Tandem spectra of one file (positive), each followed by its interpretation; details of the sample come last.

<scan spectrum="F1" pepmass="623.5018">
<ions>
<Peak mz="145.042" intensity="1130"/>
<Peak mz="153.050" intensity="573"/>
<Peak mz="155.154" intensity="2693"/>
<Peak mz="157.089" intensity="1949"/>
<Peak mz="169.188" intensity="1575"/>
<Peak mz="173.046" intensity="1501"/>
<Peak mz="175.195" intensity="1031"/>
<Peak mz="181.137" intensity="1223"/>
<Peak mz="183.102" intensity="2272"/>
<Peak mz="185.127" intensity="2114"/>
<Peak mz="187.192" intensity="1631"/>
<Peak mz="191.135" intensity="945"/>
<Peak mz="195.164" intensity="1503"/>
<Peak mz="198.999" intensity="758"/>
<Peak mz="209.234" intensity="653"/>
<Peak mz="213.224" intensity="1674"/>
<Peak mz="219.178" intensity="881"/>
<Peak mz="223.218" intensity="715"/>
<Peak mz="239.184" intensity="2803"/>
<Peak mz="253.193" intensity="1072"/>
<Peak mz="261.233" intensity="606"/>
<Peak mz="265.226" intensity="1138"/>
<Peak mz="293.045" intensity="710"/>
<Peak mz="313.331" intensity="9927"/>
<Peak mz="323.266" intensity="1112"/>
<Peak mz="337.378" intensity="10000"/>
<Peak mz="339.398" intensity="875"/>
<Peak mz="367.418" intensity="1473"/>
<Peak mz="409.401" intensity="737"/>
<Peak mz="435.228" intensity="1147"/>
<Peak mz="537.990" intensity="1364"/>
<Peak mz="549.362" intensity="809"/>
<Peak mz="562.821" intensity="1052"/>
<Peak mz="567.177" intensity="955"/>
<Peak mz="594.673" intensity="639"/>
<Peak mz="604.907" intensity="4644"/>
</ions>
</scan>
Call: Ion formula probably C41H67O4+. This scan alone may not settle the call. Some main peaks are unassigned, so the spectrum may be mixed. Retention time: 8.9 min.

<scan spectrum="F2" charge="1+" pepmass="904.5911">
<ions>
<Peak mz="286.877" intensity="5840"/>
<Peak mz="288.084" intensity="3152"/>
<Peak mz="534.319" intensity="1099" ion="C26H49NO8P+"/>
<Peak mz="599.532" intensity="10000"/>
<Peak mz="602.776" intensity="1140"/>
<Peak mz="603.574" intensity="4592" ion="C40H75O3+"/>
<Peak mz="604.531" intensity="5117" ion="C38H70NO4+"/>
<Peak mz="634.948" intensity="1135"/>
<Peak mz="644.677" intensity="1637"/>
<Peak mz="647.228" intensity="1089"/>
<Peak mz="707.091" intensity="424"/>
<Peak mz="750.727" intensity="464"/>
<Peak mz="817.539" intensity="1677"/>
<Peak mz="820.909" intensity="400"/>
<Peak mz="841.506" intensity="1058"/>
<Peak mz="842.909" intensity="479"/>
<Peak mz="859.409" intensity="796"/>
<Peak mz="886.375" intensity="1644"/>
</ions>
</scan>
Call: Ion formula probably C47H87NO13P+. Confidence 0.44. Retention time: 9.6 min.

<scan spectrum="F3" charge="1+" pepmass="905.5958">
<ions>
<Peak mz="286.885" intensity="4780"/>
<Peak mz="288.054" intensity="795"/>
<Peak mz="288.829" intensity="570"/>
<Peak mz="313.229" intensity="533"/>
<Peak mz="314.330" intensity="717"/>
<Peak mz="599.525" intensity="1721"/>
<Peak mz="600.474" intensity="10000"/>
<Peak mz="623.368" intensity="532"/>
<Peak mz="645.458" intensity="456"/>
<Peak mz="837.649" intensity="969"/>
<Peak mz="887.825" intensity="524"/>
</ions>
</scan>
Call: Ion formula probably C47H87NO13P+. What was isolated is the M+1 isotope of that ion. Confidence 0.52. Retention time: 10.9 min.

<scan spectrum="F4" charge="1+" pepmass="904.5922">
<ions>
<Peak mz="286.977" intensity="7358"/>
<Peak mz="287.869" intensity="448"/>
<Peak mz="313.280" intensity="551"/>
<Peak mz="339.374" intensity="672"/>
<Peak mz="482.052" intensity="437"/>
<Peak mz="599.473" intensity="10000"/>
<Peak mz="784.314" intensity="307"/>
<Peak mz="836.542" intensity="2319" ion="C46H79NO10P+ loss of CH8O3"/>
<Peak mz="843.862" intensity="327"/>
<Peak mz="844.470" intensity="1147"/>
<Peak mz="859.409" intensity="599"/>
</ions>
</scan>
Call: Ion formula probably C47H87NO13P+. Confidence 0.74. Retention time: 10.7 min.

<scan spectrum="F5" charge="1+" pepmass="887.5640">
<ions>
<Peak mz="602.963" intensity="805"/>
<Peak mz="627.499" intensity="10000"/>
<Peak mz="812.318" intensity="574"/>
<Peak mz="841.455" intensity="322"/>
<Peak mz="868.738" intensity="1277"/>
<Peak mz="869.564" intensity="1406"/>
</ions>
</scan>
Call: A weak lead: PI 38:4, C47H83O13P, [M+H]+. This scan alone may not settle the call. Confidence 0.66. Retention time: 9.8 min.

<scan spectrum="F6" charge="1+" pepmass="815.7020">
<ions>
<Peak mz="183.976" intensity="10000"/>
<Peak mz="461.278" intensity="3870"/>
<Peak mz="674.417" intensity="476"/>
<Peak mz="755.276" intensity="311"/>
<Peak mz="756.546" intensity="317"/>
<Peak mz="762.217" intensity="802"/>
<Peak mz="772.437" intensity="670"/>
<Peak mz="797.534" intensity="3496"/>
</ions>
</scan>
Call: Ion formula probably C47H96N2O6P+. This scan alone may not settle the call. Retention time: 10.3 min.

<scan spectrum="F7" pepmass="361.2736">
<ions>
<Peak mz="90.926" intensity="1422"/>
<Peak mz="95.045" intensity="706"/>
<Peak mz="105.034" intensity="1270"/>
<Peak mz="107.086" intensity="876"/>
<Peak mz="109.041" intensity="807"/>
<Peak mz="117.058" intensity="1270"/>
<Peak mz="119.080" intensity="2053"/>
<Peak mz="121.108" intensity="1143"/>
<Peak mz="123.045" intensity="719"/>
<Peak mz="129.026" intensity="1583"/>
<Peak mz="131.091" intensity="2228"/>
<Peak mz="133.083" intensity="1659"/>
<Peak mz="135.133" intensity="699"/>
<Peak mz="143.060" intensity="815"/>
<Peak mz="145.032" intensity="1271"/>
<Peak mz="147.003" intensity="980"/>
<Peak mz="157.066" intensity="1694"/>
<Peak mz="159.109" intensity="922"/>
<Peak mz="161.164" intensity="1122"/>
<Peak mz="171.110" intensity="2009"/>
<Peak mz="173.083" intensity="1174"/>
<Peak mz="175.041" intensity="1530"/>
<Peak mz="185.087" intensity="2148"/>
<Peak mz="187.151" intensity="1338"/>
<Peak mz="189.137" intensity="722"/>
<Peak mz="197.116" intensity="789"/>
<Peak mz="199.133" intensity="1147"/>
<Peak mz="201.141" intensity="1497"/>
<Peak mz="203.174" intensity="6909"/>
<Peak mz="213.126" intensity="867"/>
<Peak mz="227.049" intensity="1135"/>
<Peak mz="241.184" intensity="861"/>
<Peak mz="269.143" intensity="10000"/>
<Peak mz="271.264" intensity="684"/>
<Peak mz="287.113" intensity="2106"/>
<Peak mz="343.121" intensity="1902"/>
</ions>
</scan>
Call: Ion formula probably C23H37O3+. Some main peaks are unassigned, so the spectrum may be mixed. Retention time: 0.9 min.

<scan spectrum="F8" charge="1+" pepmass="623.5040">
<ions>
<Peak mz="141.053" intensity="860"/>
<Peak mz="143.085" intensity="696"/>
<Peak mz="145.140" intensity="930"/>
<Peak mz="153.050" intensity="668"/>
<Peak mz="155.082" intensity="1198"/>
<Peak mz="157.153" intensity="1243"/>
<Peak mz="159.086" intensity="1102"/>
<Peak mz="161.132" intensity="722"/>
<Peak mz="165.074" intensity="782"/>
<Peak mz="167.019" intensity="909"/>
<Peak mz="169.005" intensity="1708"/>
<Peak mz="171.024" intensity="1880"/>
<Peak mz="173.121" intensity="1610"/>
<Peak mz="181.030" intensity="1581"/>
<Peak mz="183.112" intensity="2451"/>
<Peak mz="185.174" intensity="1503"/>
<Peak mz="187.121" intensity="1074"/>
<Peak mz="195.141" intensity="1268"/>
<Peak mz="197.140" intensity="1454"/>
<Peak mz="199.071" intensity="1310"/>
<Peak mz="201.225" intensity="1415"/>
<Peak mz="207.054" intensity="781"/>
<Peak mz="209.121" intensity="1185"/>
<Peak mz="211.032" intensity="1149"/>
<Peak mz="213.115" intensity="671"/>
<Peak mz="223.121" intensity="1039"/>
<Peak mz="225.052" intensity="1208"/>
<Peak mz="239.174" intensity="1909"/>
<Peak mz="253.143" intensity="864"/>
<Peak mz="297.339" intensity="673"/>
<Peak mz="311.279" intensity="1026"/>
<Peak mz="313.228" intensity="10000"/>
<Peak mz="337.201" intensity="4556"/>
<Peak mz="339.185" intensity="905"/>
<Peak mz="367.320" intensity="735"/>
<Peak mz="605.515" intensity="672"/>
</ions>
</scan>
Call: Ion formula probably C41H67O4+. This scan alone may not settle the call. Some main peaks are unassigned, so the spectrum may be mixed. Retention time: 10.0 min.

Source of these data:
Organism or sample type: Mus musculus
Acquired on: LTQ-FT Thermo Scientific
Material: hepatocyte lipid droplets
Method: TG positive mode LC-MS, LTQ ion trap
Treatment: fasted, normal chow diet
Genotype: wild type
Dataset: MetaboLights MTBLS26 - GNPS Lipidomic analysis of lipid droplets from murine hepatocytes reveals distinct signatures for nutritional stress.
